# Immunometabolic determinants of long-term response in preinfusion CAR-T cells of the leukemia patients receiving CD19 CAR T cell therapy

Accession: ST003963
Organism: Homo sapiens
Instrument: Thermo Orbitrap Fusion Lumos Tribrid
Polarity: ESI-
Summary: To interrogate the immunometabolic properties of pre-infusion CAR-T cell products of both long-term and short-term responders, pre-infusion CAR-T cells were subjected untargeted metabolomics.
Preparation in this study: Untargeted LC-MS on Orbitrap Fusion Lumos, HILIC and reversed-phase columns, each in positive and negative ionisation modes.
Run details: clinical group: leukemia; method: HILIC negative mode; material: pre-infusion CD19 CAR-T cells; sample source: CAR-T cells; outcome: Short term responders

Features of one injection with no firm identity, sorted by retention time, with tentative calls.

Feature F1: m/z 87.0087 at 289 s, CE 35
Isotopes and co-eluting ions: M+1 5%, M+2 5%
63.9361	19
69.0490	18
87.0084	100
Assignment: Ion formula C3H3O3-; adduct and structure open. A better scan would help confirm this.

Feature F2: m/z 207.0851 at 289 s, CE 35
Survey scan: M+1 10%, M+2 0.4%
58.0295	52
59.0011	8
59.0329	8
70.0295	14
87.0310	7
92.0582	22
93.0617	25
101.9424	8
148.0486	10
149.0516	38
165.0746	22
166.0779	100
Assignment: Mass differences fit C2H2O to 165.0746. Low-mass fragments fit 70.0295 C3H4NO-, 58.0295 C2H4NO-. No confident formula. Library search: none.

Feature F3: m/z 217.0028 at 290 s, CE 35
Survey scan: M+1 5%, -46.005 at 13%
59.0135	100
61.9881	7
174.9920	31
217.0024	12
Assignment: Mass differences fit C2H2O to 174.9920. Low-mass fragments fit 59.0135 C2H3O2-. No confident formula. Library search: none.

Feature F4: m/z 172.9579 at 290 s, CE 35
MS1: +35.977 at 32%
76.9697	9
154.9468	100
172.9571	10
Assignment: Likely inorganic or metal-containing ion. Confidence 0.80.

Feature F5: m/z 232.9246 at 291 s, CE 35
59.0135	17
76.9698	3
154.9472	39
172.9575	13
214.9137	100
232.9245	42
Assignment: Likely inorganic or metal-containing ion. Confidence 0.80.

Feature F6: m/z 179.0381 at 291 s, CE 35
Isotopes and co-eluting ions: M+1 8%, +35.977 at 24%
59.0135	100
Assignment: C6H11O4S-; most likely C6H12O4S as [M-H]-. No structure assigned. Confidence 0.74.
Peak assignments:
59.0135 C2H3O2- (C4H8O2S lost)

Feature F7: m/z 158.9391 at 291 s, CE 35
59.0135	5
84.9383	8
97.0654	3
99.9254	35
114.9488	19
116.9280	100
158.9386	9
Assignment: Likely inorganic or metal-containing ion. Confidence 0.80.

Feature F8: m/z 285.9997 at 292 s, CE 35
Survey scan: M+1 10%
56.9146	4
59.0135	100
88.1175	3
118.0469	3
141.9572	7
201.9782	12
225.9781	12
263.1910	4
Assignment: Mass differences fit C2H4O2 to 225.9781. Low-mass fragments fit 59.0135 C2H3O2-. No confident formula. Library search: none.

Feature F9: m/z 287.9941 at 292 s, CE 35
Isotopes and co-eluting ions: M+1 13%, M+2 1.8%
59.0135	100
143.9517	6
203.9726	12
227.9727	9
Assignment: Low-mass fragments fit 59.0135 C2H3O2-. Formula candidates: C8H8N3O5P2- 0.14. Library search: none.

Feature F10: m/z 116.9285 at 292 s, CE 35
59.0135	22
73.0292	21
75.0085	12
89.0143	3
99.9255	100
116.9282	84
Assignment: Likely inorganic or metal-containing ion. A better scan would help confirm this. Confidence 0.78.

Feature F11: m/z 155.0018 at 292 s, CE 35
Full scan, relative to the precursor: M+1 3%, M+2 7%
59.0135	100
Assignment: Best ion formula, uncertain: C3H7O5S-. The call may need more than this one scan. Confidence 0.84.
Structure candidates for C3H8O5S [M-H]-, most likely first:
LLQ, O=S(=O)(O)CC(O)CO, p=45%
2,2-dihydroxypropane-1-sulfonic acid, CC(O)(O)CS(=O)(=O)O, p=3%
none of these, p=52%
Peak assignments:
59.0135 C2H3O2- (CH4O3S lost)

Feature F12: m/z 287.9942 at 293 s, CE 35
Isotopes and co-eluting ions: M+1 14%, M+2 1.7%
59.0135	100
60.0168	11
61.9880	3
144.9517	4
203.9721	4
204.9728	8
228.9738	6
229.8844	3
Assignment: Low-mass fragments fit 59.0135 C2H3O2-. Formula candidates: C8H8N3O5P2- 0.11. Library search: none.

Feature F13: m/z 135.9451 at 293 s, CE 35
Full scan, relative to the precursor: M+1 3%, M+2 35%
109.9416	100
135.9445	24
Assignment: Likely inorganic or metal-containing ion. Confidence 0.80.

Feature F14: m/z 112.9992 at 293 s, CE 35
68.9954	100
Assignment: Best ion formula, uncertain: C3HN2O3-. A better scan would help confirm this. Much of the strong signal is not assigned to this ion. The spectrum may be mixed.

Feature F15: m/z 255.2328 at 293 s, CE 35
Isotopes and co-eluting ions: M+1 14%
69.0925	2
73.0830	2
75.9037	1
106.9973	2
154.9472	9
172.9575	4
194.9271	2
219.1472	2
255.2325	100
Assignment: Best ion formula, uncertain: C16H31O2-.

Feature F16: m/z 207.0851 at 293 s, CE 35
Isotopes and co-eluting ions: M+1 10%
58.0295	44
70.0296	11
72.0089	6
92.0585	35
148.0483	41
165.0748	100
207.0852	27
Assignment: Mass differences fit C2H2O to 165.0748. Low-mass fragments fit 72.0089 C2H2NO2-, 70.0296 C3H4NO-, 58.0295 C2H4NO-. No confident formula. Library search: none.
